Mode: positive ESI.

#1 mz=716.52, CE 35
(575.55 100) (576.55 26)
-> Ion formula probably C39H75NO8P+. This scan alone may not settle the call. It comes off at 91.8 min.

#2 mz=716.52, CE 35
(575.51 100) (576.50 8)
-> Ion formula probably C39H75NO8P+. This scan alone may not settle the call. It comes off at 91.0 min.

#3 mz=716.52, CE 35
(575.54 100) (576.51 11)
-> Ion formula probably C39H75NO8P+. This scan alone may not settle the call. It comes off at 91.8 min.

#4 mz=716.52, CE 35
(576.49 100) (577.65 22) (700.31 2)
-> Likely formula C39H74NO8P ([M+H]+, ion C39H75NO8P+). This scan alone may not settle the call. It comes off at 90.9 min.

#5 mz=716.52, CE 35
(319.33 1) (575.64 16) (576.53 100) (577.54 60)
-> Ion formula probably C39H75NO8P+. This scan alone may not settle the call. It comes off at 91.7 min.

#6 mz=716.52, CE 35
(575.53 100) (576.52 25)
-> Ion formula probably C39H75NO8P+. It comes off at 91.4 min.

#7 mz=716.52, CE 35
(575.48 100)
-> Ion formula probably C39H75NO8P+. This scan alone may not settle the call. It comes off at 91.7 min.

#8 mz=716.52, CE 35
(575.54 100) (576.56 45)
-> Ion formula probably C39H75NO8P+. This scan alone may not settle the call. It comes off at 91.0 min.

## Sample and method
Listed for the study as a whole: food metagenome, blank sample
MS platform: LTQ-FT (Thermo Fisher Scientific)
Run details: organism: food metagenome; food: Cheeses (processed)
Title: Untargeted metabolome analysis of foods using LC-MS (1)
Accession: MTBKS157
